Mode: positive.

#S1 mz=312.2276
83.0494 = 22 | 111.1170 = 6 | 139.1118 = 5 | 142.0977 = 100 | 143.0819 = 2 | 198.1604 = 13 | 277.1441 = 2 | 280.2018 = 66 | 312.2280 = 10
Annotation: Neutral losses: CH4O to 280.2018. Ranked ion formulas (unconfirmed): C16H30N3O3+ (91% of fragment height). Top candidate: [M+H]+ of C16H29N3O3. If C16H30N3O3+: peaks explained: 280.2018 C15H26N3O2+, 198.1604 C10H20N3O+, 142.0977 C6H12N3O+, 139.1118 C9H15O+, 111.1170 C8H15+, 83.0494 C5H7O+. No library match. Eluted at 6.8 min.

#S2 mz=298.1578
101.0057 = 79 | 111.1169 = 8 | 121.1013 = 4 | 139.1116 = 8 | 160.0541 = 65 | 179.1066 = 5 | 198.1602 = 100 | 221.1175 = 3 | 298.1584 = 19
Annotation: Ranked ion formulas (unconfirmed): C14H24N3O2S+ (96% of fragment height). Top candidate: [M+H]+ of C14H23N3O2S. If C14H24N3O2S+: fragments: 198.1602 C10H20N3O+, 179.1066 C11H15O2+, 160.0541 C5H10N3OS+, 139.1116 C9H15O+, 111.1169 C8H15+, 101.0057 C4H5OS+. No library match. Eluted at 8.0 min.

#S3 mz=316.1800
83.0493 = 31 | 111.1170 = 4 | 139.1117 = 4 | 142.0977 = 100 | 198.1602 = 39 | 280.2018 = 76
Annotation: Small ions: 142.0977 C6H12N3O+, 83.0493 C5H7O+. No confident formula. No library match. Eluted at 8.3 min.

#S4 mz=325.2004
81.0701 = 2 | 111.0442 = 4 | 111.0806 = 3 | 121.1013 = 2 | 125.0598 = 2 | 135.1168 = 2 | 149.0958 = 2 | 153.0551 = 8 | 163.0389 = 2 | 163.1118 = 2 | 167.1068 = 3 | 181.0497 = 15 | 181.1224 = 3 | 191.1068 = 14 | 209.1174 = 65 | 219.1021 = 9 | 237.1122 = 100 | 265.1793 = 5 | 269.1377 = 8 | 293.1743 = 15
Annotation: Ion C18H29O5+, likely [M+H]+ of C18H28O5; structure open. Confidence 0.83. Eluted at 9.6 min.
Peak assignments: 111.0442 = C6H7O2+ | 153.0551 = C8H9O3+ | 181.0497 = C9H9O4+ | 191.1068 = C12H15O2+ | 209.1174 = C12H17O3+ | 237.1122 = C13H17O4+ (C5H12O lost) | 265.1793 = C16H25O3+ (C2H4O2 lost) | 269.1377 = C14H21O5+ (C4H8 lost) | 293.1743 = C17H25O4+ (CH4O lost)

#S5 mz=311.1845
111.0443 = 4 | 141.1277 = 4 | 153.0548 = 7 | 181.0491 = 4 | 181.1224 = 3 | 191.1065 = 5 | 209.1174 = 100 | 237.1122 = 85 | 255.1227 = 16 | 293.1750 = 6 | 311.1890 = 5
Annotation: Ion C17H27O5+, likely [M+H]+ of C17H26O5; structure open. Confidence 0.83. Eluted at 10.2 min.
Peak assignments: 153.0548 = C8H9O3+ | 181.0491 = C9H9O4+ | 191.1065 = C12H15O2+ | 209.1174 = C12H17O3+ | 237.1122 = C13H17O4+ (C4H10O lost) | 255.1227 = C13H19O5+ (C4H8 lost) | 293.1750 = C17H25O4+ (H2O lost) | 311.1890 = precursor

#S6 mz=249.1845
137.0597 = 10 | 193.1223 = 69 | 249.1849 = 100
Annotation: [M+H]+ of C16H24O2, probably 3',5'-Bis(tert-butyl)-4'-hydroxyacetophenone, CC(=O)c1cc(C(C)(C)C)c(O)c(C(C)(C)C)c1. Confidence 0.86. Eluted at 10.3 min.
Ranked candidates for C16H24O2 [M+H]+: 3',5'-Bis(tert-butyl)-4'-hydroxyacetophenone, CC(=O)c1cc(C(C)(C)C)c(O)c(C(C)(C)C)c1 (86%) | 1-(3,5-dibutyl-4-hydroxyphenyl)ethanone, CCCCc1cc(C(C)=O)cc(CCCC)c1O (4%) | other (10%)
Peak assignments: 137.0597 = C8H9O2+ | 193.1223 = C12H17O2+ (C4H8 lost) | 249.1849 = precursor

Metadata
Source given for the study: environmental samples
Mass spectrometer: Q Exactive
Study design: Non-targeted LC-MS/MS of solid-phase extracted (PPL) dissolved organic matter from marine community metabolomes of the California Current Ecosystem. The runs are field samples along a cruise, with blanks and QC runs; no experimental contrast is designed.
Sample: method: C18 reverse phase, positive ESI, Q Exactive; material: seawater dissolved organic matter; extract: PPL solid-phase extraction, methanol elution; latitude and longitude as deposited: 34.85 N, 121.55 W
Study: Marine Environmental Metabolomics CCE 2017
